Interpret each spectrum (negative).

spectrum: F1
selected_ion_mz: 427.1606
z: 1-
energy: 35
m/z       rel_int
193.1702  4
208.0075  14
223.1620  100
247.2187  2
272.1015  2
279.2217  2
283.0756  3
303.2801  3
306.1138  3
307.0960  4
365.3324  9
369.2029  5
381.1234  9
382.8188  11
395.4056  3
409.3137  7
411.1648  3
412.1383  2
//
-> Best ion formula, uncertain: C20H27O10-. Another ion of the same compound would help confirm this. Some main peaks are unassigned, so the spectrum may be mixed. tR 52.7 min.

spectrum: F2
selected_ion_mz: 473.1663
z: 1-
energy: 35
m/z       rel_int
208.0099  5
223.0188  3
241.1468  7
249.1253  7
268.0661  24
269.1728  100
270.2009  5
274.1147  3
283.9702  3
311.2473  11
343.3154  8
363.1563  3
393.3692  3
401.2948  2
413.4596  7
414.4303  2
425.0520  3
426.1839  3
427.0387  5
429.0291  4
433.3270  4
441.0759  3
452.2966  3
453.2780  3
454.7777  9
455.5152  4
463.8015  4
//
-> Best ion formula, uncertain: C21H29O12-. This scan alone may not settle the call. Some main peaks are unassigned, so the spectrum may be mixed. tR 52.8 min.

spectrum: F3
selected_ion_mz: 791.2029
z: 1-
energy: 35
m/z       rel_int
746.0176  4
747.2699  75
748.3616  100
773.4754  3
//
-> Best ion formula, uncertain: C36H39O20-. This scan alone may not settle the call. Some main peaks are unassigned, so the spectrum may be mixed. tR 52.4 min.

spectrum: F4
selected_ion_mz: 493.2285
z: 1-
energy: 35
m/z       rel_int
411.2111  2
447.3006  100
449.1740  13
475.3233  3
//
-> Best ion formula, uncertain: C22H37O12-. This scan alone may not settle the call. Some main peaks are unassigned, so the spectrum may be mixed. tR 52.9 min.

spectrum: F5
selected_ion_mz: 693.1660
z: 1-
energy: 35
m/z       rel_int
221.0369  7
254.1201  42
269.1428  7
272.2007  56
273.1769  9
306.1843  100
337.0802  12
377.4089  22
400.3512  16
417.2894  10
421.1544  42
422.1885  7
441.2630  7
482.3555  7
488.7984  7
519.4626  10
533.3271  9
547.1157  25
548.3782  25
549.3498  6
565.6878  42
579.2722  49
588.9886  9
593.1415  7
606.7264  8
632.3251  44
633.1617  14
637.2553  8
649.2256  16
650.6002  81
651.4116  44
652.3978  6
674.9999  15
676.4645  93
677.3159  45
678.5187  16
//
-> Best ion formula, uncertain: C31H33O18-. Another ion of the same compound would help confirm this. Some main peaks are unassigned, so the spectrum may be mixed. tR 52.2 min.

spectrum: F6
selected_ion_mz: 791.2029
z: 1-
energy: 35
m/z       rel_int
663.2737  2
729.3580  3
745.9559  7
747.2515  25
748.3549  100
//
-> Best ion formula, uncertain: C36H39O20-. This scan alone may not settle the call. Some main peaks are unassigned, so the spectrum may be mixed. tR 52.3 min.

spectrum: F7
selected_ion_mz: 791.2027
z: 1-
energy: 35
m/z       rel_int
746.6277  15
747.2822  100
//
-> Best ion formula, uncertain: C36H39O20-. This scan alone may not settle the call. Some main peaks are unassigned, so the spectrum may be mixed. tR 52.3 min.

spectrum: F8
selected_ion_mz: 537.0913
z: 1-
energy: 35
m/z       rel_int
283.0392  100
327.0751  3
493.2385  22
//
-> Formula candidates: C20H25O15S- (50% of fragment height). tR 51.9 min.

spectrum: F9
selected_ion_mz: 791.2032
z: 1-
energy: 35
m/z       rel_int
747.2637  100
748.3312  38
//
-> Best ion formula, uncertain: C36H39O20-. Some main peaks are unassigned, so the spectrum may be mixed. tR 52.4 min.

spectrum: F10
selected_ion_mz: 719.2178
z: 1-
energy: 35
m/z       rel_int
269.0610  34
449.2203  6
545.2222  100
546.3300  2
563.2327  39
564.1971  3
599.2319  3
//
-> Formula candidates: C28H40N4O16P- (89% of fragment height). tR 52.0 min.

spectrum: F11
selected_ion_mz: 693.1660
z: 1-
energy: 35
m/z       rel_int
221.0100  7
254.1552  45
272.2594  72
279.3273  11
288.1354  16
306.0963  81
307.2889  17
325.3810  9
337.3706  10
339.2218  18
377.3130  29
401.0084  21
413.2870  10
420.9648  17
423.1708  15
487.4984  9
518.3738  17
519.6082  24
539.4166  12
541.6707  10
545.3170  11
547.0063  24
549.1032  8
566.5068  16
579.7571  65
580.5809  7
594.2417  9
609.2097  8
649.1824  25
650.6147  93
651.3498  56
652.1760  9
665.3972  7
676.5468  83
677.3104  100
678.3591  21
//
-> Best ion formula, uncertain: C31H33O18-. Another ion of the same compound would help confirm this. Some main peaks are unassigned, so the spectrum may be mixed. tR 52.2 min.

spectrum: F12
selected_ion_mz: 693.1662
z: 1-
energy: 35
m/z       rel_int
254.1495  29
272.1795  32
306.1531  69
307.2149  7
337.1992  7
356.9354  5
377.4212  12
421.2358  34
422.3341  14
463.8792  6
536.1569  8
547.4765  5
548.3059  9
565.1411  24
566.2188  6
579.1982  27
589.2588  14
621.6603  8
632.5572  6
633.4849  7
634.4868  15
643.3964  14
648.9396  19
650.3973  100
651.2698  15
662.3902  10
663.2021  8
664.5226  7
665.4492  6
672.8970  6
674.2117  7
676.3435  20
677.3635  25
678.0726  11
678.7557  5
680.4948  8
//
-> Best ion formula, uncertain: C31H33O18-. Another ion of the same compound would help confirm this. Some main peaks are unassigned, so the spectrum may be mixed. tR 52.3 min.

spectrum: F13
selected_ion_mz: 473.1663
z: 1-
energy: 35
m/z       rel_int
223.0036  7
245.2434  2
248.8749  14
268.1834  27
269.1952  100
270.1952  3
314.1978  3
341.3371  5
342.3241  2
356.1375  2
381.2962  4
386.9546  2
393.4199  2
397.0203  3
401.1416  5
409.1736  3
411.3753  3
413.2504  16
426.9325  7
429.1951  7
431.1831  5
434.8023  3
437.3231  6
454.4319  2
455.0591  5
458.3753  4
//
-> Best ion formula, uncertain: C21H29O12-. This scan alone may not settle the call. Some main peaks are unassigned, so the spectrum may be mixed. tR 52.8 min.

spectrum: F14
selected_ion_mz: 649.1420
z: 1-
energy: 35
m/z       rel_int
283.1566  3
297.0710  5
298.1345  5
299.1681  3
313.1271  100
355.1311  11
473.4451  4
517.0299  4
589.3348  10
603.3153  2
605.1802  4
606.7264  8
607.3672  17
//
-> Formula candidates: C21H35N2O17P2- (57% of fragment height). tR 52.0 min.

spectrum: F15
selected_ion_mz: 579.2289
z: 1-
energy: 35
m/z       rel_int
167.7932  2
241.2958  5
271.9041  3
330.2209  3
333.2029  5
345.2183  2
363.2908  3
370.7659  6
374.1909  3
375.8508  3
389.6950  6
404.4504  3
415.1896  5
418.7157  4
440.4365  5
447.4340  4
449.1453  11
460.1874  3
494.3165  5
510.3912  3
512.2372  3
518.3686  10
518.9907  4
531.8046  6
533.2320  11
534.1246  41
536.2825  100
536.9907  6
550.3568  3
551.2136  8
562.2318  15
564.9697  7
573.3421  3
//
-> Best ion formula, uncertain: C25H39O15-. Some main peaks are unassigned, so the spectrum may be mixed. tR 51.9 min.

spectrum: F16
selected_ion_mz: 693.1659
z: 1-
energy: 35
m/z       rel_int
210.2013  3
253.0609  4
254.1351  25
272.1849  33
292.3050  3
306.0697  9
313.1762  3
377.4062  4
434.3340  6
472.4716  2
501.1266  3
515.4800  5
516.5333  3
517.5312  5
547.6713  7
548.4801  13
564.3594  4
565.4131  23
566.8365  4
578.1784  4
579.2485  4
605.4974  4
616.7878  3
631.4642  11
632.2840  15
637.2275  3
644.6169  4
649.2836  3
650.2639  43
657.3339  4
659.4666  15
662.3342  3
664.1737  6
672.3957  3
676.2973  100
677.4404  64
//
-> Best ion formula, uncertain: C31H33O18-. Another ion of the same compound would help confirm this. Some main peaks are unassigned, so the spectrum may be mixed. tR 52.1 min.

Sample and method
Listed for the study as a whole: Petroselinum crispum, blank sample
Instrument: LTQ-FT (Thermo Fisher Scientific)
Sample metadata: cultivar: Paramount; tissue: root; organism: Petroselinum crispum; treatment: cultivation shelf grown
Title: LC-MS analysis of parsley
Repository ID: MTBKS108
